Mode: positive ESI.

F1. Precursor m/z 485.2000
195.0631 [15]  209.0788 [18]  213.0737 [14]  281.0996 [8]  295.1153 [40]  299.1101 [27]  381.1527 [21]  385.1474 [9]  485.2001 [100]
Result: No annotation. Retention 511 s.

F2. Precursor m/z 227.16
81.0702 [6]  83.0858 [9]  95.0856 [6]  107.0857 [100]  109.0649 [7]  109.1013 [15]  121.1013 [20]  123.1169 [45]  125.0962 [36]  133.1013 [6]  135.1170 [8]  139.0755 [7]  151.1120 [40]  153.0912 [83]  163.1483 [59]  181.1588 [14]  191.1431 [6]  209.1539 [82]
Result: Unassigned. Retention 511 s.

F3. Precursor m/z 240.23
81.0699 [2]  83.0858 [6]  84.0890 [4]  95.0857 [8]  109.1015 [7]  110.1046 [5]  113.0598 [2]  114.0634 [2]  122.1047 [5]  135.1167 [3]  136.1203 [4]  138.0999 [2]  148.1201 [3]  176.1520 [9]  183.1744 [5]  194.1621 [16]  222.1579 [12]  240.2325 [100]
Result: No annotation. Retention 512 s.

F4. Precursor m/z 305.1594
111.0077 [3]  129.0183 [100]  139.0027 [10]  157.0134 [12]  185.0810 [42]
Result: Small ions: 129.0183 C5H5O4+. Retention 513 s.

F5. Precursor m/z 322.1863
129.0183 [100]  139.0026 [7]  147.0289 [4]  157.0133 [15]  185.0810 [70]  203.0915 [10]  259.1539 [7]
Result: Unassigned. Retention 513 s.

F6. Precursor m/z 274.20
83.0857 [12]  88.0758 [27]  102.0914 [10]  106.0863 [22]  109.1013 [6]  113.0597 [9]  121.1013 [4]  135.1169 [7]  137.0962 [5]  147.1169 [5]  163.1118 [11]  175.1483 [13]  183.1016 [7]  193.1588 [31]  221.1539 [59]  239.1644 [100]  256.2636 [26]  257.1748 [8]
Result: Small ions: 113.0597 C6H9O2+, 109.1013 C8H13+, 106.0863 C4H12NO2+, 102.0914 C5H12NO+, 88.0758 C4H10NO+, 83.0857 C6H11+. Retention 517 s.

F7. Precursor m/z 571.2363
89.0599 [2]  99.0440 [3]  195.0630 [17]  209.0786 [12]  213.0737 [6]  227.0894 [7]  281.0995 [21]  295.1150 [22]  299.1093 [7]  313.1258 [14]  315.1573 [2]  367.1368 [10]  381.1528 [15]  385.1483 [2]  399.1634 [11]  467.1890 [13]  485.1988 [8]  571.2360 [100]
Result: Small ions: 99.0440 C5H7O2+, 89.0599 C4H9O2+. Retention 517 s.

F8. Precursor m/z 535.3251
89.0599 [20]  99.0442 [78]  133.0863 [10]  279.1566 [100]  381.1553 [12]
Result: Small ions: 133.0863 C6H13O3+, 99.0442 C5H7O2+, 89.0599 C4H9O2+. Possible markers: 89.0599 (polyethylene glycol unit). Retention 518 s.

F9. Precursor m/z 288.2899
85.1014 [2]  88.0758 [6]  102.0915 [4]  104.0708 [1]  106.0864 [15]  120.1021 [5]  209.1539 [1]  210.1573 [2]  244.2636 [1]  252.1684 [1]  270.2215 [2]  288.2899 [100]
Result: Small ions: 120.1021 C5H14NO2+, 106.0864 C4H12NO2+, 102.0915 C5H12NO+, 88.0758 C4H10NO+, 85.1014 C6H13+. Retention 522 s.

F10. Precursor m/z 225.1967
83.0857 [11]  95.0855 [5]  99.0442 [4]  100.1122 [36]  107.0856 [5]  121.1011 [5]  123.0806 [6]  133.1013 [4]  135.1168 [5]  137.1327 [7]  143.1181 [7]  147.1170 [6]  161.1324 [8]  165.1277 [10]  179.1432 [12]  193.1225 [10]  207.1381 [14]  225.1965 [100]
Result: Small ions: 165.1277 C11H17O+, 143.1181 C7H15N2O+, 137.1327 C10H17+, 135.1168 C10H15+, 123.0806 C8H11O+, 121.1011 C9H13+, 107.0856 C8H11+, 100.1122 C6H14N+, 95.0855 C7H11+, 83.0857 C6H11+. Retention 524 s.

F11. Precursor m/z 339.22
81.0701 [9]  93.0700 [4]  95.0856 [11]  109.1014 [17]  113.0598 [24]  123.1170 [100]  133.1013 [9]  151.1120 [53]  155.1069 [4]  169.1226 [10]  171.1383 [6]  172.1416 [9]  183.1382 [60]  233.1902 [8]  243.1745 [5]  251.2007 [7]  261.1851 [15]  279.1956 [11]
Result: Small ions: 151.1120 C10H15O+, 133.1013 C10H13+, 123.1170 C9H15+, 113.0598 C6H9O2+, 109.1014 C8H13+, 95.0856 C7H11+, 81.0701 C6H9+. Retention 526 s.

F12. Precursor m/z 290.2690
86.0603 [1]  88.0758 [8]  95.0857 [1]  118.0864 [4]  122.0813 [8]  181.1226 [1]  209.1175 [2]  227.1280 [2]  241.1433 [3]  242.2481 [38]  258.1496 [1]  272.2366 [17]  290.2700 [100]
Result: Small ions: 122.0813 C4H12NO3+, 118.0864 C5H12NO2+, 88.0758 C4H10NO+. Retention 527 s.

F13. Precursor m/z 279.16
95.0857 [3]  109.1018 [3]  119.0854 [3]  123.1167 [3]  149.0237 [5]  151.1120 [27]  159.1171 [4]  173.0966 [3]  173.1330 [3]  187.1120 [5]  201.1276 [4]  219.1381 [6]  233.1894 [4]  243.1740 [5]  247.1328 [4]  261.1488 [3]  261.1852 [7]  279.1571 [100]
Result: Small ions: 173.1330 C13H17+, 159.1171 C12H15+, 151.1120 C10H15O+, 123.1167 C9H15+, 119.0854 C9H11+, 109.1018 C8H13+, 95.0857 C7H11+. Retention 528 s.

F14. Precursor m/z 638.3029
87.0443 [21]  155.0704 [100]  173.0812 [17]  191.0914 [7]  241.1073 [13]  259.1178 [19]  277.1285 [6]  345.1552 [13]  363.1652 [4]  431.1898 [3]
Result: Small ions: 173.0812 C8H13O4+, 155.0704 C8H11O3+, 87.0443 C4H7O2+. Retention 529 s.

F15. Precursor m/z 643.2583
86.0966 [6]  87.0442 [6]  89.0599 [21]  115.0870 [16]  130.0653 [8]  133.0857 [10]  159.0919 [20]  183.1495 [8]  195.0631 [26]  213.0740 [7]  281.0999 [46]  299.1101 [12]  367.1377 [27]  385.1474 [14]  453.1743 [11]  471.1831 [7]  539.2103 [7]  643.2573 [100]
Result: Small ions: 159.0919 C10H11N2+, 133.0857 C6H13O3+, 130.0653 C9H8N+, 115.0870 C5H11N2O+, 89.0599 C4H9O2+, 87.0442 C4H7O2+, 86.0966 C5H12N+. Possible markers: 159.0919 (tryptophan immonium), 133.0857 (polyethylene glycol unit), 130.0653 (indole methylene). Retention 530 s.

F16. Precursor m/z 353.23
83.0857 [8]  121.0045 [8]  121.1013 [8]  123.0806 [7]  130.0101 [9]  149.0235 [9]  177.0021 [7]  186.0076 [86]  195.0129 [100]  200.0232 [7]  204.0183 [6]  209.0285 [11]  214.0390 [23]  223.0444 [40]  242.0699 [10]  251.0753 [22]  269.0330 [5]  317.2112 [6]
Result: Small ions: 123.0806 C8H11O+, 121.1013 C9H13+, 83.0857 C6H11+. Retention 533 s.

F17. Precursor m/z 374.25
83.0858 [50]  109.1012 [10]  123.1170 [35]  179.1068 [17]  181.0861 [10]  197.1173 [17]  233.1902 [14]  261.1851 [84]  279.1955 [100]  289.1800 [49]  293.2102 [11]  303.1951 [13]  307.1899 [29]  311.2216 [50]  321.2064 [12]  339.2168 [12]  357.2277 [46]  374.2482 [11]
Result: Small ions: 123.1170 C9H15+, 109.1012 C8H13+, 83.0858 C6H11+. Retention 540 s.

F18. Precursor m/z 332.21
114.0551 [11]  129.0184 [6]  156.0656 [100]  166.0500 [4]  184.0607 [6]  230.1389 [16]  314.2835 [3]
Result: Small ions: 129.0184 C5H5O4+, 114.0551 C5H8NO2+. Retention 541 s.

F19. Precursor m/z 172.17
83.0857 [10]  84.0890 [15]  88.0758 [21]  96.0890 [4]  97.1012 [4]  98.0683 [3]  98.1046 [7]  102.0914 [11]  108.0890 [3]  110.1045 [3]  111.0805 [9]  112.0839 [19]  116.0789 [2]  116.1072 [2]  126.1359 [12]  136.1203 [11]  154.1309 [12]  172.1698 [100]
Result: Small ions: 116.1072 C6H14NO+, 102.0914 C5H12NO+, 97.1012 C7H13+, 88.0758 C4H10NO+, 83.0857 C6H11+. Retention 542 s.

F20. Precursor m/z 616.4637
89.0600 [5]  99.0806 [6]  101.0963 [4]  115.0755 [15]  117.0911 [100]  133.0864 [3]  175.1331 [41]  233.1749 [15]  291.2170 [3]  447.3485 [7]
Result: Small ions: 117.0911 C6H13O2+, 115.0755 C6H11O2+, 99.0806 C6H11O+, 89.0600 C4H9O2+. Retention 548 s.

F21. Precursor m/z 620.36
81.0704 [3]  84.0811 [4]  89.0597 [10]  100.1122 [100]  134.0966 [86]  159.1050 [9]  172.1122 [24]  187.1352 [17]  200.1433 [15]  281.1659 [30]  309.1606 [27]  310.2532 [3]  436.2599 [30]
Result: Small ions: 172.1122 C12H14N+, 134.0966 C9H12N+, 100.1122 C6H14N+, 89.0597 C4H9O2+. Retention 548 s.

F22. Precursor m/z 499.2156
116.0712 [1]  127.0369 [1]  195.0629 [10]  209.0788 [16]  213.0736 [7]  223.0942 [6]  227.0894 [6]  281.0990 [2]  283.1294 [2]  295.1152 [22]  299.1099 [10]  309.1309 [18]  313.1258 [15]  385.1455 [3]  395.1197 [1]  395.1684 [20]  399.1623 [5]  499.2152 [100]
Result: No confident match or formula. Retention 549 s.

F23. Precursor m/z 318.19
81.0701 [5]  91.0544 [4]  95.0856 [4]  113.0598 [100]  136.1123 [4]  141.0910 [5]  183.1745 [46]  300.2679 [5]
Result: Small ions: 141.0910 C8H13O2+, 113.0598 C6H9O2+, 81.0701 C6H9+. Retention 551 s.

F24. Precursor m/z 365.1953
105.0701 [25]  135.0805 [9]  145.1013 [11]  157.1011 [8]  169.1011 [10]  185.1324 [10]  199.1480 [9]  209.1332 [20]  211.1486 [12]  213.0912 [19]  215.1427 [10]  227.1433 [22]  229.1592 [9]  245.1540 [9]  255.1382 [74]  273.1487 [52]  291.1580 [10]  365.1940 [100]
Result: Small ions: 169.1011 C13H13+, 157.1011 C12H13+, 145.1013 C11H13+, 135.0805 C9H11O+, 105.0701 C8H9+. Retention 552 s.

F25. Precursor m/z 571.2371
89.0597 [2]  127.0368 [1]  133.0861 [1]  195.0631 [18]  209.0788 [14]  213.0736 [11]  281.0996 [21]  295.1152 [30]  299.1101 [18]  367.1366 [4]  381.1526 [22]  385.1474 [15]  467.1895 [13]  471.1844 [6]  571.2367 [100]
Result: Small ions: 89.0597 C4H9O2+. Retention 558 s.

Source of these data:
Source given for the study: environmental samples
Mass spectrometer: Q Exactive
Preparation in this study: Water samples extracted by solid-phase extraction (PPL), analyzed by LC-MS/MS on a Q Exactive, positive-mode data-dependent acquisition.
Setting: coral reef, Moorea
Material: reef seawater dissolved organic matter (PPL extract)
Extract: solid-phase extraction (PPL)
Title: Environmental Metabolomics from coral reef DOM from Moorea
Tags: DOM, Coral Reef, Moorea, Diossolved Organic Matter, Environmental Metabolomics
